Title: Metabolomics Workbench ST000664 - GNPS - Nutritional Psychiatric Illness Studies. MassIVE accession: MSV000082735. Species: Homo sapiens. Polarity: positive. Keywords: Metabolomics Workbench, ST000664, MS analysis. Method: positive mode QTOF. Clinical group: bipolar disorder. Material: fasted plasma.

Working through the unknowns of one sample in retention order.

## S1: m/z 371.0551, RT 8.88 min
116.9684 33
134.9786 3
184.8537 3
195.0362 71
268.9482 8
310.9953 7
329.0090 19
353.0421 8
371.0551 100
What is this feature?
Reads as metal adduct ion.

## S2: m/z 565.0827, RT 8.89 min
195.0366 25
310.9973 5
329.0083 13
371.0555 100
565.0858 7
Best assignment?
Formula candidates: C27H22N2O8PS+, score 0.13. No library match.

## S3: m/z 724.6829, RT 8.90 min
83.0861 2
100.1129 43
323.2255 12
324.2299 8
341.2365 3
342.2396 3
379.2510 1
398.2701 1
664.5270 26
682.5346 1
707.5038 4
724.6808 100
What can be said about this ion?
Fragments with one fitting formula: 100.1129 C6H14N+, 83.0861 C6H11+. No formula scored well. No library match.

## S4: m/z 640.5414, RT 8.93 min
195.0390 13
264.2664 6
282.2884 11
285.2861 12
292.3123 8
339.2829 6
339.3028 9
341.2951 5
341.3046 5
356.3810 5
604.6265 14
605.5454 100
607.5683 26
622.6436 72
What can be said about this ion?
Reads as inorganic or metal-containing ion.

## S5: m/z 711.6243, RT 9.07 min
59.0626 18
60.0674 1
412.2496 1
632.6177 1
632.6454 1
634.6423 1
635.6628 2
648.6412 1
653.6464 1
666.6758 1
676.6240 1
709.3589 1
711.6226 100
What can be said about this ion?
Ion formula probably C42H83N2O6+. Another ion of the same compound would help confirm this.

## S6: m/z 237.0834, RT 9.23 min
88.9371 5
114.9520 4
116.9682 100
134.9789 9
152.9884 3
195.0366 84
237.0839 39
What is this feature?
Probably not a sample metabolite as such: calcium adduct ion, CaC8H21O3S+.

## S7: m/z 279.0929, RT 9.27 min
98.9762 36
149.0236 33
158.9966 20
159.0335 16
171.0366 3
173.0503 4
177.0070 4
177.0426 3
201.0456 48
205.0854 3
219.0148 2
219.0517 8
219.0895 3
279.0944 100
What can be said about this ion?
Triphenylphosphine oxide, O=P(c1ccccc1)(c1ccccc1)c1ccccc1 or a close isomer (C18H15OP, [M+H]+).

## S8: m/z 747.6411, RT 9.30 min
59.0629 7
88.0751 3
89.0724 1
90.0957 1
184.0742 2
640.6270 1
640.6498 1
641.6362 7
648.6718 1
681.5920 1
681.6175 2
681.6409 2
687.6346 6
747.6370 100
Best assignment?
Fragments with one fitting formula: 89.0724 C3H9N2O+, 88.0751 C4H10NO+. No formula scored well. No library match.

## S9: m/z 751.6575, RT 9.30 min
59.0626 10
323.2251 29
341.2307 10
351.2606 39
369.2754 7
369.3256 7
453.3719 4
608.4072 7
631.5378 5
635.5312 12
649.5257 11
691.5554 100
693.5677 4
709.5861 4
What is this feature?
Ion formula probably C45H87N2O6+. Another ion of the same compound would help confirm this.
Peaks: 341.2307 C19H33O5+ | 369.2754 C20H37N2O4+ | 453.3719 C26H49N2O4+ | 635.5312 C39H71O6+

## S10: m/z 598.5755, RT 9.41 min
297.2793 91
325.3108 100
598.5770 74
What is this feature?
Ion C37H76NO4+, likely [M+NH4]+ of C37H72O4; structure open. Likely class: Fatty Acyls.
Chance of each structure for C37H72O4 [M+NH4]+: 2-hexadecanoyloxypropyl octadecanoate, CCCCCCCCCCCCCCCCCC(=O)OCC(C)OC(=O)CCCCCCCCCCCCCCC (0.18) | 1-hexadecanoyloxypropan-2-yl octadecanoate, CCCCCCCCCCCCCCCCCC(=O)OC(C)COC(=O)CCCCCCCCCCCCCCC (0.18) | 3-hexadecanoyloxypropyl octadecanoate, CCCCCCCCCCCCCCCCCC(=O)OCCCOC(=O)CCCCCCCCCCCCCCC (0.04) | none of these (0.60)
Peaks: 297.2793 C19H37O2+ | 325.3108 C21H41O2+ | 598.5770 precursor

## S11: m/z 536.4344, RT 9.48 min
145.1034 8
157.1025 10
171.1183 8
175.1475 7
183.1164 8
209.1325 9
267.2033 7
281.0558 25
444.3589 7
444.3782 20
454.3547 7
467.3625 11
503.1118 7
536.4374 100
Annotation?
Fragments with one fitting formula: 171.1183 C13H15+, 157.1025 C12H13+. No formula scored well. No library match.

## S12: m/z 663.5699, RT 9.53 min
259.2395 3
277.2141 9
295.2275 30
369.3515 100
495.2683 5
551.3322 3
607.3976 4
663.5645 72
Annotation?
Formula candidates: C40H75N2O5+, score 0.08. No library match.

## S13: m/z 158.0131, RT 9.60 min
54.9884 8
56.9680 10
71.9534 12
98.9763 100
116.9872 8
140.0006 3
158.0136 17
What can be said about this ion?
Reads as inorganic or metal-containing ion.

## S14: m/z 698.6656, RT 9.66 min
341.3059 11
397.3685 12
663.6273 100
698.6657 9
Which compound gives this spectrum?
Ion formula probably C43H88NO5+.
Peaks: 341.3059 C21H41O3+ | 397.3685 C25H49O3+ | 663.6273 C43H83O4+ (H2O + NH3 lost) | 698.6657 precursor

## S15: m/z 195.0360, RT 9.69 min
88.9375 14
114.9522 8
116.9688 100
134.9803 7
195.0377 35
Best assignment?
Reads as inorganic or metal-containing ion.

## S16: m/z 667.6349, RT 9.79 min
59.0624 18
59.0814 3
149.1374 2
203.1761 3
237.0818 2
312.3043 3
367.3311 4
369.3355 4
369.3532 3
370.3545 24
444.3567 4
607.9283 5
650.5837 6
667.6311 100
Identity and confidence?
Ion formula probably C41H83N2O4+. Another ion of the same compound would help confirm this.

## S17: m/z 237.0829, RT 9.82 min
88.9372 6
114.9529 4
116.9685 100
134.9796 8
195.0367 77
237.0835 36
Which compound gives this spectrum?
Probably not a sample metabolite as such: calcium adduct ion, CaC8H21O3S+.

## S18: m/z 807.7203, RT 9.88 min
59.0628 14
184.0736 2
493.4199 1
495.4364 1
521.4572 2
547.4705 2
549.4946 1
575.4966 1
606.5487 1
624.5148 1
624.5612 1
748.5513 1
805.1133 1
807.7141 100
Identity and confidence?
Ion formula probably C49H95N2O6+. Another ion of the same compound would help confirm this.

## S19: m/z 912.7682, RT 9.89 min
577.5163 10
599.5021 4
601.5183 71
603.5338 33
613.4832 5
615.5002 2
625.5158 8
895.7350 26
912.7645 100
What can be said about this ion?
Ion formula probably C57H102NO7+.
Peaks: 577.5163 C37H69O4+ | 599.5021 C39H67O4+ | 601.5183 C39H69O4+ | 603.5338 C39H71O4+ | 613.4832 C39H65O5+ | 895.7350 C57H99O7+ (NH3 lost) | 912.7645 precursor

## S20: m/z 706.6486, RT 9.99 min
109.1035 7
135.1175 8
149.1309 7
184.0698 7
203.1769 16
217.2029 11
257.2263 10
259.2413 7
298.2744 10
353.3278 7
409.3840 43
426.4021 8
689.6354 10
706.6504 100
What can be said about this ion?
Ion formula probably C48H84NO2+. A better scan would help confirm this.
Peaks: 135.1175 C10H15+ | 257.2263 C19H29+ | 259.2413 C19H31+ | 298.2744 C18H36NO2+ | 409.3840 C30H49+ | 706.6504 precursor

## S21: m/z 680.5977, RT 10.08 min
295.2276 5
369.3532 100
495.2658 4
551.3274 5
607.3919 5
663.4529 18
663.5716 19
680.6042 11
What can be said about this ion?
[M+NH4]+ of C45H74O3; a weak lead is CCCc1oc(CCCCCCCCC(=O)OC2CCC3(C)C(=CCC4C3CCC3(C)C(C(C)CCCC(C)C)CCC43)C2)c(C)c1C or something close to it.
Peaks: 295.2276 C18H31O3+ | 369.3532 C27H45+ | 663.5716 C45H75O3+ (NH3 lost) | 680.6042 precursor

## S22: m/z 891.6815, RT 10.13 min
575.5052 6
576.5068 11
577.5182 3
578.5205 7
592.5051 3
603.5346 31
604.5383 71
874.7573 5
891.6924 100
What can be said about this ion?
Ion formula probably C55H96KO6+.
Peaks: 575.5052 C37H67O4+ | 577.5182 C37H69O4+ | 603.5346 C39H71O4+ | 891.6924 precursor

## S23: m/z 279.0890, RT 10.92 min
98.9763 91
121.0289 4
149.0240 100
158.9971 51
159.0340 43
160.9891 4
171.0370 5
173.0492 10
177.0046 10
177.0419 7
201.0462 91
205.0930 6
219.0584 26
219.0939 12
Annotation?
Reads as metal adduct ion.

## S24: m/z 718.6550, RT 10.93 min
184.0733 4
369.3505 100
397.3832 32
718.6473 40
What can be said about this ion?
A weak lead: CE 22:4, C49H80O2, [M+NH4]+.
Peaks: 369.3505 C27H45+ | 397.3832 C29H49+ | 718.6473 precursor

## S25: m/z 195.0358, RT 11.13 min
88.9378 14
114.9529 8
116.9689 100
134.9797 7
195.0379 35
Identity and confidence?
Reads as inorganic or metal-containing ion.

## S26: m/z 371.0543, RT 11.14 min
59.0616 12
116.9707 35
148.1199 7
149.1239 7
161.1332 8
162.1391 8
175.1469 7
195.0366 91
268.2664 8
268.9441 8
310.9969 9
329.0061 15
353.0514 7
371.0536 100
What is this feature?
Fragments with one fitting formula: 161.1332 C12H17+, 59.0616 C2H7N2+. No formula scored well. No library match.

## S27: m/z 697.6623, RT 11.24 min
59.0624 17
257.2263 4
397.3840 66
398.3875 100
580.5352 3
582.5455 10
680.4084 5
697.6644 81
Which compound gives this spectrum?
Formula candidates: C46H85N2O2+, score 0.19. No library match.

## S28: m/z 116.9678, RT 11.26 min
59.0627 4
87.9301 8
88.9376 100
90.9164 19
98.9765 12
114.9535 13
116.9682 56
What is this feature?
Reads as inorganic or metal-containing ion.

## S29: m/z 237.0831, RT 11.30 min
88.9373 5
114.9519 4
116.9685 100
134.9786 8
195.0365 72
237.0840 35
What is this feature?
Probably not a sample metabolite as such: calcium adduct ion, CaC8H21O3S+.
